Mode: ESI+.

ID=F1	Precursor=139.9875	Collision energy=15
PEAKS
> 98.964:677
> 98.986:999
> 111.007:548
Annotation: Likely inorganic or metal-containing ion. A better scan would help confirm this. Estimated probability 0.78. Retention 11.7 min.

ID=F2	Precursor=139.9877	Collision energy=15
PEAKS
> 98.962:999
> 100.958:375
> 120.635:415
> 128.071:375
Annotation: Likely inorganic or metal-containing ion. A better scan would help confirm this. Estimated probability 0.78. Retention 11.5 min.

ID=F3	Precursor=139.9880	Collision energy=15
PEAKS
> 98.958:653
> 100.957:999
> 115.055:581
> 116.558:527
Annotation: Likely inorganic or metal-containing ion. A better scan would help confirm this. Estimated probability 0.78. Retention 11.6 min.

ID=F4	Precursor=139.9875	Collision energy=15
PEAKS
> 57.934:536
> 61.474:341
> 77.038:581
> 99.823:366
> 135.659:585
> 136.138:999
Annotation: Likely inorganic or metal-containing ion. A better scan would help confirm this. Estimated probability 0.78. Retention 11.7 min.

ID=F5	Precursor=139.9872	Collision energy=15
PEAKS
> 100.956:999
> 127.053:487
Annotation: Likely inorganic or metal-containing ion. A better scan would help confirm this. Estimated probability 0.78. Retention 11.1 min.

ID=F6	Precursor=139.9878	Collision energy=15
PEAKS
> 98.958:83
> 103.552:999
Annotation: Likely inorganic or metal-containing ion. A better scan would help confirm this. Estimated probability 0.78. Retention 11.4 min.

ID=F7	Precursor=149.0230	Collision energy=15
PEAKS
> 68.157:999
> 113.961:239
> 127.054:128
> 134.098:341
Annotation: The ion is C8H5O3+. A better scan would help confirm this. Some main peaks are unassigned, so the spectrum may be mixed. Retention 12.1 min.

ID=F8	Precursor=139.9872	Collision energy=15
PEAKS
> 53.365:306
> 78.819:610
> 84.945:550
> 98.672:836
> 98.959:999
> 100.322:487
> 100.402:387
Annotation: Likely inorganic or metal-containing ion. A better scan would help confirm this. Estimated probability 0.78. Retention 11.4 min.

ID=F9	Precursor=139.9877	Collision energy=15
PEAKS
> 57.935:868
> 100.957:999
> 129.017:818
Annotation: Likely inorganic or metal-containing ion. A better scan would help confirm this. Estimated probability 0.78. Retention 11.5 min.

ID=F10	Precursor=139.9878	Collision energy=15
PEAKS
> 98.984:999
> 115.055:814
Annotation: Likely inorganic or metal-containing ion. A better scan would help confirm this. Estimated probability 0.78. Retention 11.6 min.

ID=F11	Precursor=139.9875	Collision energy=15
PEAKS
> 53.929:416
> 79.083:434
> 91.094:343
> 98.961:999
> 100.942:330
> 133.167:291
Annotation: Likely inorganic or metal-containing ion. A better scan would help confirm this. Estimated probability 0.78. Retention 11.4 min.

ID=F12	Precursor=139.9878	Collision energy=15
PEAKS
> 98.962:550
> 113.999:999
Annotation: Likely magnesium adduct ion: MgC3H4N2OS+. Estimated probability 0.58. Retention 11.4 min.

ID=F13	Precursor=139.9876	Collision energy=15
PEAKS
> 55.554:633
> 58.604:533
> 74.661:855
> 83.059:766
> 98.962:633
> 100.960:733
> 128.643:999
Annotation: Likely inorganic or metal-containing ion. A better scan would help confirm this. Estimated probability 0.78. Retention 11.3 min.

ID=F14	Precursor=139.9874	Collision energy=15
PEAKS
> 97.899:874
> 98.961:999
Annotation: Likely inorganic or metal-containing ion. A better scan would help confirm this. Estimated probability 0.78. Retention 11.5 min.

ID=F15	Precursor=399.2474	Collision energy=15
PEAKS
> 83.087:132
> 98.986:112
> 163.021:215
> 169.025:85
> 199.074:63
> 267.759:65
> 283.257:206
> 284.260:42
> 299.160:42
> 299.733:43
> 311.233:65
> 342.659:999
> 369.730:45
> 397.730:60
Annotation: Ion formula probably C18H40O7P+. A better scan would help confirm this. Some main peaks are unassigned, so the spectrum may be mixed. Retention 12.0 min.

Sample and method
Mass spectrometer: Waters SYNAPT G2-S
